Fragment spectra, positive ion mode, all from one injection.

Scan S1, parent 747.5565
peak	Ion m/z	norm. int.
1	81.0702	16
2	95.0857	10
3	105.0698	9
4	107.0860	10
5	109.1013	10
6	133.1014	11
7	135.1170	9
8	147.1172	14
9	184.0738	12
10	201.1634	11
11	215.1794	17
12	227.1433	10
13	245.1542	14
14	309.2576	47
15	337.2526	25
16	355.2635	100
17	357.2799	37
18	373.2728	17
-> Candidate ion formulas, none certain: C48H75O6+, score 0.82. Top candidate: [M+H]+ of C48H74O6. If C48H75O6+: fragment formulas: 357.2799 C24H37O2+, 355.2635 C24H35O2+, 337.2526 C24H33O+, 309.2576 C23H33+, 245.1542 C16H21O2+, 227.1433 C16H19O+, 215.1794 C16H23+, 201.1634 C15H21+, 147.1172 C11H15+, 135.1170 C10H15+, 133.1014 C10H13+, 109.1013 C8H13+, 107.0860 C8H11+, 105.0698 C8H9+, 95.0857 C7H11+, 81.0702 C6H9+. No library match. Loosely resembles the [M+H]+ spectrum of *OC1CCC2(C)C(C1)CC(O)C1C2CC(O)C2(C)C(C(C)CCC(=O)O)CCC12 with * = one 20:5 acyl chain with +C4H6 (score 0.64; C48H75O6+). Eluted at 10.4 min.

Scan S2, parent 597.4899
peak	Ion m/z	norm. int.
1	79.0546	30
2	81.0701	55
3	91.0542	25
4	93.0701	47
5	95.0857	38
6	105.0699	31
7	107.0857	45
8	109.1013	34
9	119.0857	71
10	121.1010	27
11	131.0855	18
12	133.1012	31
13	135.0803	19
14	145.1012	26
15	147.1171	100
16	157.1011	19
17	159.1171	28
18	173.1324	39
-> Best ion formula, uncertain: C39H65O4+. Eluted at 10.5 min.
Assigned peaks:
- 79.0546 = C6H7+
- 81.0701 = C6H9+
- 91.0542 = C7H7+
- 93.0701 = C7H9+
- 95.0857 = C7H11+
- 105.0699 = C8H9+
- 107.0857 = C8H11+
- 109.1013 = C8H13+
- 119.0857 = C9H11+
- 131.0855 = C10H11+
- 133.1012 = C10H13+
- 135.0803 = C9H11O+
- 145.1012 = C11H13+
- 147.1171 = C11H15+
- 157.1011 = C12H13+
- 159.1171 = C12H15+
- 173.1324 = C13H17+

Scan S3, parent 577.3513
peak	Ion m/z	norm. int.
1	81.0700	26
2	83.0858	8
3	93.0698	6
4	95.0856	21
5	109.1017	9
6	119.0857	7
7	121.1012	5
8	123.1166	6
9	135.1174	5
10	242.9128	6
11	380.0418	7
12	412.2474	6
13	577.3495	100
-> Low-mass fragments fit 135.1174 C10H15+, 123.1166 C9H15+, 119.0857 C9H11+, 109.1017 C8H13+, 95.0856 C7H11+, 93.0698 C7H9+, 83.0858 C6H11+, 81.0700 C6H9+. Candidate ion formulas, none certain: C29H54O9P+, score 0.49. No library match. Eluted at 10.7 min.

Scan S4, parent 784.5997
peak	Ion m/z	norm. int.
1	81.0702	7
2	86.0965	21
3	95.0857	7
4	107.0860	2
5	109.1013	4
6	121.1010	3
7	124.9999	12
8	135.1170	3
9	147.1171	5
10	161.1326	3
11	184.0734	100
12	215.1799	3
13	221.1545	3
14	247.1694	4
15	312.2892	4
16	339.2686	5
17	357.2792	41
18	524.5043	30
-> Low-mass fragments fit 147.1171 C11H15+, 95.0857 C7H11+, 86.0965 C5H12N+, 81.0702 C6H9+. No formula scored well. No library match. Eluted at 10.7 min.

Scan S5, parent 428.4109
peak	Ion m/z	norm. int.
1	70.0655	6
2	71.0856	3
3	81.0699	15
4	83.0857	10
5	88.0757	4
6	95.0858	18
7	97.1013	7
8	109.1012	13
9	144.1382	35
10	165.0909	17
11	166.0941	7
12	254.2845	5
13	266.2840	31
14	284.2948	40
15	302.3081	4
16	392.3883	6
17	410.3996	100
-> Tentatively the lipid Cer 26:0;O2 (C26H53NO3, [M+H]+). Confidence 0.64. Eluted at 10.7 min.
Assigned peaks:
- 70.0655 = C4H8N+
- 81.0699 = C6H9+
- 83.0857 = C6H11+
- 88.0757 = C4H10NO+
- 95.0858 = C7H11+
- 97.1013 = C7H13+
- 109.1012 = C8H13+
- 144.1382 = C8H18NO+
- 254.2845 = C17H36N+
- 266.2840 = C18H36N+
- 284.2948 = C18H38NO+
- 392.3883 = C26H50NO+ (2 H2O lost)
- 410.3996 = C26H52NO2+ (H2O lost)

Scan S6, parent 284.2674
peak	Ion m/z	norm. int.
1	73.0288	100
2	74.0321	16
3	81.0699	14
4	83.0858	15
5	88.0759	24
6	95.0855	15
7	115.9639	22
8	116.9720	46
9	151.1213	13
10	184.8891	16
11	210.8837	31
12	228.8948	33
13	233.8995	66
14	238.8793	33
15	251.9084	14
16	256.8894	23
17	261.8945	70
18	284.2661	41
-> Low-mass fragments fit 83.0858 C6H11+, 81.0699 C6H9+, 73.0288 C3H5O2+. No formula scored well. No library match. Eluted at 10.8 min.

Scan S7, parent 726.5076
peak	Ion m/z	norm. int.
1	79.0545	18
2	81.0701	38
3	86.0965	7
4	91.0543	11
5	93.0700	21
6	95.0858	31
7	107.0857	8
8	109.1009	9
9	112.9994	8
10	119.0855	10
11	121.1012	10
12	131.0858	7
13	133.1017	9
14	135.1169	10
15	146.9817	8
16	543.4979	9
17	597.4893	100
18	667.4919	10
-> Ion C40H73NO8P+, likely [M+NH4]+ of C40H69O8P; structure open. Confidence 0.72. Eluted at 10.9 min.
Assigned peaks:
- 79.0545 = C6H7+
- 81.0701 = C6H9+
- 91.0543 = C7H7+
- 93.0700 = C7H9+
- 95.0858 = C7H11+
- 107.0857 = C8H11+
- 109.1009 = C8H13+
- 112.9994 = CH6O4P+
- 119.0855 = C9H11+
- 131.0858 = C10H11+
- 133.1017 = C10H13+
- 135.1169 = C10H15+
- 543.4979 = C33H67O5+
- 597.4893 = C39H65O4+

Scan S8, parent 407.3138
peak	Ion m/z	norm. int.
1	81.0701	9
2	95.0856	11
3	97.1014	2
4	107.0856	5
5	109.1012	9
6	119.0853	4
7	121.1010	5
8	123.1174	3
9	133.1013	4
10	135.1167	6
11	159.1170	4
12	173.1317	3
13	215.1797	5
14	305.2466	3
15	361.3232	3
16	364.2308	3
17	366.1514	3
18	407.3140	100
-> Low-mass fragments fit 159.1170 C12H15+, 135.1167 C10H15+, 133.1013 C10H13+, 123.1174 C9H15+, 119.0853 C9H11+, 109.1012 C8H13+, 107.0856 C8H11+, 97.1014 C7H13+, 95.0856 C7H11+, 81.0701 C6H9+. No formula scored well. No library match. Eluted at 10.9 min.

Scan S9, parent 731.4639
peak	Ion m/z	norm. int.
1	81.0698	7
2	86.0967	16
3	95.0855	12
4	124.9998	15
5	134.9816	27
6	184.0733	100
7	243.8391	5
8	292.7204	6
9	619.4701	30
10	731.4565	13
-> Low-mass fragments fit 95.0855 C7H11+, 86.0967 C5H12N+, 81.0698 C6H9+. No formula scored well. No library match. Eluted at 10.9 min.

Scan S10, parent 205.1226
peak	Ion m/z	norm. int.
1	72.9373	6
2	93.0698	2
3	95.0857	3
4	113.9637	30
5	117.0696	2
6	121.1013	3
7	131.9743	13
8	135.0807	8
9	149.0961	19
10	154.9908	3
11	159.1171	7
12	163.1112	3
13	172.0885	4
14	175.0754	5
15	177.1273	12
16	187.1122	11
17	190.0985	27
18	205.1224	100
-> Ion C13H17O2+, likely [M+H]+ of C13H16O2; structure open. Confidence 0.93. Eluted at 11.0 min.
Chance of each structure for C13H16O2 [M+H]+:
- 25% 2,5,7,8-tetramethyl-2H-chromen-6-ol, Cc1c(C)c2c(c(C)c1O)C=CC(C)O2
- 4% 2,2,3,5,6-pentamethyl-1-benzofuran-4-one, CC1=C(C)C(=O)C2=C(C)C(C)(C)OC2=C1
- 71% not listed
Assigned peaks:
- 93.0698 = C7H9+
- 95.0857 = C7H11+
- 117.0696 = C9H9+ (C4H8O2 lost)
- 135.0807 = C9H11O+ (C4H6O lost)
- 149.0961 = C10H13O+ (C3H4O lost)
- 159.1171 = C12H15+ (CH2O2 lost)
- 163.1112 = C11H15O+ (C2H2O lost)
- 172.0885 = C12H12O+•
- 175.0754 = C11H11O2+ (C2H6 lost)
- 177.1273 = C12H17O+ (CO lost)
- 187.1122 = C13H15O+ (H2O lost)
- 190.0985 = C12H14O2+•
- 205.1224 = C13H17O2+ precursor

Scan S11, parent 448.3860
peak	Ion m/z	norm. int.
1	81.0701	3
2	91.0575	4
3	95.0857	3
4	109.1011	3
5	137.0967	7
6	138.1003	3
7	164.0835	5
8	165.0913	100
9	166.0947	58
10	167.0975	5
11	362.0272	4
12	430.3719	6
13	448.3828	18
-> Low-mass fragments fit 165.0913 C10H13O2+, 137.0967 C9H13O+. No formula scored well. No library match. Eluted at 11.2 min.

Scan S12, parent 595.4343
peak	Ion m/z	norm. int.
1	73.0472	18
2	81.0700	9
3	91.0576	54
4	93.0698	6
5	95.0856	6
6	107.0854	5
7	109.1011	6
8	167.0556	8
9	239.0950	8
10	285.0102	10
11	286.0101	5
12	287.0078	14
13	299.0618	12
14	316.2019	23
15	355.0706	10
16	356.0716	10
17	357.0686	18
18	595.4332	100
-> Low-mass fragments fit 109.1011 C8H13+, 107.0854 C8H11+, 95.0856 C7H11+, 93.0698 C7H9+, 81.0700 C6H9+. No formula scored well. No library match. Eluted at 11.2 min.

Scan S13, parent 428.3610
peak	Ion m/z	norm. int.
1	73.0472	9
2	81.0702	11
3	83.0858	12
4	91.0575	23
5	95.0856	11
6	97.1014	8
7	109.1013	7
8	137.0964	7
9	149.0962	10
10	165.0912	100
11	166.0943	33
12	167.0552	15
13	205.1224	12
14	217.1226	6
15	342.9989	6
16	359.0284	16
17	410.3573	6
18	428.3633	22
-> Low-mass fragments fit 165.0912 C10H13O2+, 149.0962 C10H13O+, 137.0964 C9H13O+, 109.1013 C8H13+, 97.1014 C7H13+, 95.0856 C7H11+, 83.0858 C6H11+, 81.0702 C6H9+. No formula scored well. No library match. Eluted at 11.2 min.

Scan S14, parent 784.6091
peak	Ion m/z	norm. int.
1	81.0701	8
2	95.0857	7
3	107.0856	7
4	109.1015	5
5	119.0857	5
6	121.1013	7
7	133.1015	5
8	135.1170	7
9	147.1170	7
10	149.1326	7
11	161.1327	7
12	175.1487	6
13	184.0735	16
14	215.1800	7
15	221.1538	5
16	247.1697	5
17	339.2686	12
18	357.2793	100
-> Best ion formula, uncertain: C48H82NO7+. This ion alone may not settle the call. Confidence 0.81. Eluted at 11.3 min.
Assigned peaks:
- 81.0701 = C6H9+
- 95.0857 = C7H11+
- 107.0856 = C8H11+
- 109.1015 = C8H13+
- 119.0857 = C9H11+
- 133.1015 = C10H13+
- 135.1170 = C10H15+
- 147.1170 = C11H15+
- 149.1326 = C11H17+
- 161.1327 = C12H17+
- 175.1487 = C13H19+
- 184.0735 = C9H12O4+•
- 215.1800 = C16H23+
- 221.1538 = C14H21O2+
- 247.1697 = C16H23O2+
- 339.2686 = C24H35O+
- 357.2793 = C24H37O2+

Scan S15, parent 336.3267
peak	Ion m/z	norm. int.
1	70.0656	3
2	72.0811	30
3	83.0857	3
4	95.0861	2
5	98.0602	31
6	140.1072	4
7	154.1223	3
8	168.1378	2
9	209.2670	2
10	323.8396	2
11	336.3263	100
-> Ion C22H42NO+, likely [M+H]+ of C22H41NO; structure open. Likely class: Pyrrolidines. Confidence 0.94. Eluted at 11.4 min.
Assigned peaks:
- 70.0656 = C4H8N+
- 72.0811 = C4H10N+
- 83.0857 = C6H11+
- 95.0861 = C7H11+
- 98.0602 = C5H8NO+
- 140.1072 = C8H14NO+
- 154.1223 = C9H16NO+
- 168.1378 = C10H18NO+
- 336.3263 = C22H42NO+ precursor

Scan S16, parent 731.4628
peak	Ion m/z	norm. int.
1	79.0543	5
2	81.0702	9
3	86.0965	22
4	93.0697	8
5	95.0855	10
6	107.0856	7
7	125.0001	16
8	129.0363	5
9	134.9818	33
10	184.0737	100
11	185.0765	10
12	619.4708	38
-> Low-mass fragments fit 107.0856 C8H11+, 95.0855 C7H11+, 93.0697 C7H9+, 86.0965 C5H12N+, 81.0702 C6H9+, 79.0543 C6H7+. No formula scored well. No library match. Eluted at 11.5 min.

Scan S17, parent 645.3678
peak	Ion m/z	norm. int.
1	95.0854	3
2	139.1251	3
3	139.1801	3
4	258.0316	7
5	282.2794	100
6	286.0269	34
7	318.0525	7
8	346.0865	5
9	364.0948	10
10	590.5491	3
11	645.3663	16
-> Ion C36H54ClN2O6+, likely [M+H]+ of C36H53ClN2O6; structure open. Confidence 0.79. Eluted at 11.5 min.
Chance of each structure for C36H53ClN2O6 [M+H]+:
- 23% CCCCCCCCCCCCCCCC(=O)NCCOCc1nc(C)c(C(=O)OC)c(-c2ccccc2Cl)c1C(=O)OCC (in silico)
- 77% not listed
Assigned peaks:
- 258.0316 = C14H9ClNO2+
- 282.2794 = C18H36NO+
- 286.0269 = C15H9ClNO3+
- 318.0525 = C16H13ClNO4+
- 364.0948 = C18H19ClNO5+
- 645.3663 = C36H54ClN2O6+ precursor

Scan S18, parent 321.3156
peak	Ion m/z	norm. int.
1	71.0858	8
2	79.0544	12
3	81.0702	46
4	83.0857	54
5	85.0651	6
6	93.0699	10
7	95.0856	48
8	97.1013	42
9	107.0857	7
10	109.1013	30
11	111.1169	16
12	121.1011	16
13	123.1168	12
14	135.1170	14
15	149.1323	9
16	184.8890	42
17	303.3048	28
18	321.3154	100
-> Ion C22H41O+, likely [M+H-H2O]+ of C22H42O2; structure open. Likely class: Fatty Acyls. Confidence 0.86. Eluted at 11.7 min.
Assigned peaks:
- 71.0858 = C5H11+
- 79.0544 = C6H7+
- 81.0702 = C6H9+
- 83.0857 = C6H11+
- 85.0651 = C5H9O+
- 93.0699 = C7H9+
- 95.0856 = C7H11+
- 97.1013 = C7H13+
- 107.0857 = C8H11+
- 109.1013 = C8H13+
- 111.1169 = C8H15+
- 123.1168 = C9H15+
- 135.1170 = C10H15+
- 149.1323 = C11H17+
- 303.3048 = C22H39+ (H2O lost)
- 321.3154 = C22H41O+ precursor

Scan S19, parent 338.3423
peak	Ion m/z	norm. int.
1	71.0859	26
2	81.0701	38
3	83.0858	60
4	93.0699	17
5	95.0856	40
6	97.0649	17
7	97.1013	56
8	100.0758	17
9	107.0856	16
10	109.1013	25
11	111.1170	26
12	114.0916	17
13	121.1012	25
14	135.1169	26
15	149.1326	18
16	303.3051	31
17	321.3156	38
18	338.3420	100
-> Ion C22H44NO+, likely [M+H]+ of C22H43NO; structure open. Likely class: Fatty Acyls. Confidence 0.98. Eluted at 11.8 min.
Assigned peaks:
- 71.0859 = C5H11+
- 81.0701 = C6H9+
- 83.0858 = C6H11+
- 93.0699 = C7H9+
- 95.0856 = C7H11+
- 97.0649 = C6H9O+
- 97.1013 = C7H13+
- 100.0758 = C5H10NO+
- 107.0856 = C8H11+
- 109.1013 = C8H13+
- 111.1170 = C8H15+
- 114.0916 = C6H12NO+
- 135.1169 = C10H15+
- 149.1326 = C11H17+
- 303.3051 = C22H39+ (H2O + NH3 lost)
- 321.3156 = C22H41O+ (NH3 lost)
- 338.3420 = C22H44NO+ precursor

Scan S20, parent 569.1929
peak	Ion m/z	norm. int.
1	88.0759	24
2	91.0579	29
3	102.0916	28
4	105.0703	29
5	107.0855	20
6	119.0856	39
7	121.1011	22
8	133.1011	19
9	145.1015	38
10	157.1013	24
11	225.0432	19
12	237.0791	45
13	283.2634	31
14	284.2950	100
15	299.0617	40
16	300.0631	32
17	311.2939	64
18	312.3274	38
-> Low-mass fragments fit 157.1013 C12H13+, 145.1015 C11H13+, 133.1011 C10H13+, 119.0856 C9H11+, 107.0855 C8H11+, 105.0703 C8H9+, 102.0916 C5H12NO+, 88.0759 C4H10NO+. No formula scored well. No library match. Eluted at 11.8 min.

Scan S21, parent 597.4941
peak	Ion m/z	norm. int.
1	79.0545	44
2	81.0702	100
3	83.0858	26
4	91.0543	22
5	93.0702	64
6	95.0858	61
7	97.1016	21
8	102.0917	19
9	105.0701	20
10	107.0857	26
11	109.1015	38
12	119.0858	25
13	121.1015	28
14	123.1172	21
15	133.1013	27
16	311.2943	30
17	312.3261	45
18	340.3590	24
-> Low-mass fragments fit 133.1013 C10H13+, 123.1172 C9H15+, 119.0858 C9H11+, 109.1015 C8H13+, 107.0857 C8H11+, 105.0701 C8H9+, 102.0917 C5H12NO+, 97.1016 C7H13+, 95.0858 C7H11+, 93.0702 C7H9+, 91.0543 C7H7+, 83.0858 C6H11+, 81.0702 C6H9+, 79.0545 C6H7+. Commonly read as 91.0543 (benzyl or tropylium), though other structures fit. No formula scored well. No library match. Eluted at 11.9 min.

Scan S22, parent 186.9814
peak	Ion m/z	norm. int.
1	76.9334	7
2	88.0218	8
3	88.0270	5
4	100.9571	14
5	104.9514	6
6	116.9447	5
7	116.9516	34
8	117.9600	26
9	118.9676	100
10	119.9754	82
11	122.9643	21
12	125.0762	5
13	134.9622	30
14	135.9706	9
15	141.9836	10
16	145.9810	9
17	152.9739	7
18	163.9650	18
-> Reads as inorganic or metal-containing ion. Confidence 0.80. Eluted at 12.0 min.

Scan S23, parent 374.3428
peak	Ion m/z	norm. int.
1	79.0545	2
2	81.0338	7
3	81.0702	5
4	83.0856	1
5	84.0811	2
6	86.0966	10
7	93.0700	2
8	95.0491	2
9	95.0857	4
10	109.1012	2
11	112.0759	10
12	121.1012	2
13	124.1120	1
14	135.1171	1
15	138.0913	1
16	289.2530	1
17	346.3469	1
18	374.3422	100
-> Ion C25H44NO+, likely [M+H]+ of C25H43NO; structure open. Likely class: Piperidines. Confidence 0.96. Eluted at 12.2 min.
Assigned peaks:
- 79.0545 = C6H7+
- 81.0338 = C5H5O+
- 81.0702 = C6H9+
- 83.0856 = C6H11+
- 84.0811 = C5H10N+
- 86.0966 = C5H12N+
- 93.0700 = C7H9+
- 95.0491 = C6H7O+
- 95.0857 = C7H11+
- 109.1012 = C8H13+
- 112.0759 = C6H10NO+
- 124.1120 = C8H14N+
- 135.1171 = C10H15+
- 138.0913 = C8H12NO+
- 289.2530 = C20H33O+ (C5H11N lost)
- 346.3469 = C24H44N+ (CO lost)
- 374.3422 = C25H44NO+ precursor

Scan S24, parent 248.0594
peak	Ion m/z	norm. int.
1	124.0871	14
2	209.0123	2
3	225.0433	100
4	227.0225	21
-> Reads as siloxane background ion. Confidence 0.95. Eluted at 12.3 min.

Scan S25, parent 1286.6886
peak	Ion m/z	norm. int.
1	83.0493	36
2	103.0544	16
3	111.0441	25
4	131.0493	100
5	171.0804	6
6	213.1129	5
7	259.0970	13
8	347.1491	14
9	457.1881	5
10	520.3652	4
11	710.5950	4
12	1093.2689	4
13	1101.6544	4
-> Ion C64H104NO25+, likely [M+NH4]+ of C64H100O25; structure open. Likely class: Organooxygen compounds. Confidence 0.95. Eluted at 12.3 min.
Chance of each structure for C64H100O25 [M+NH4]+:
- 13% CCCCCC1CCCCCCCCCC(=O)OC2C(O)C(OC(C)C2OC2OC(C)C(OC3OC(C)C(OC(=O)C(C)C)C(OC(=O)C=Cc4ccccc4)C3O)C(OC3OC(C)C(O)C(O)C3O)C2OC(=O)C(C)CC)OC2C(O1)OC(C)C(O)C2O
- 13% CCCCCC1CCCCCCCCCC(=O)OC2C(OC(C)C(OC3OC(C)C(OC4OC(C)C(OC(=O)C(C)C)C(OC(=O)C=Cc5ccccc5)C4O)C(OC4OC(C)C(O)C(O)C4O)C3OC(=O)C(C)CC)C2O)OC2C(O1)OC(C)C(O)C2O
- 7% CCCCCC1CCCCCCCCCC(=O)OC2C(O)C(OC(C)C2OC2OC(C)C(OC3OC(C)C(O)C(OC(=O)C(C)C)C3OC(=O)C=Cc3ccccc3)C(OC3OC(C)C(O)C(O)C3O)C2OC(=O)C(C)CC)OC2C(O1)OC(C)C(O)C2O
- 5% CCCCCC1CCCCCCCCCC(=O)OC2C(OC(C)C(OC3OC(C)C(OC4OC(C)C(OC(=O)C(C)C)C(O)C4OC(=O)C=Cc4ccccc4)C(OC4OC(C)C(O)C(O)C4O)C3OC(=O)C(C)CC)C2O)OC2OC(C)C(O)C(O)C2O1
- 62% not listed
Assigned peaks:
- 83.0493 = C5H7O+
- 103.0544 = C8H7+
- 111.0441 = C6H7O2+
- 131.0493 = C9H7O+
- 171.0804 = C12H11O+
- 213.1129 = C11H17O4+
- 259.0970 = C15H15O4+
- 347.1491 = C19H23O6+

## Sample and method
Listed for the study as a whole: Homo sapiens, Solanum lycopersicum
Acquired on: Q Exactive
Preparation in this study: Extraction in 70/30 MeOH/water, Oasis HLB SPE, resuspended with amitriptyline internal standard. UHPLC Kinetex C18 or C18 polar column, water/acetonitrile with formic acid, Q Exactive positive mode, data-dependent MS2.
Study design: Benchmark dataset of mixtures of four extracts (human serum reference material, two human fecal samples, tomato seedling) combined at defined ratios. Runs were acquired on a Q Exactive under three chromatographic conditions to test ordination methods on gradients of sample proportions.
Sample: method: C18-RTshift chromatography, positive mode, Q Exactive; extract: 70/30 methanol/water, SPE; group: mixture percent fecal 1_fecal 2_tomato_serum: 0_50_0_50; material: mixture of extracts
Project: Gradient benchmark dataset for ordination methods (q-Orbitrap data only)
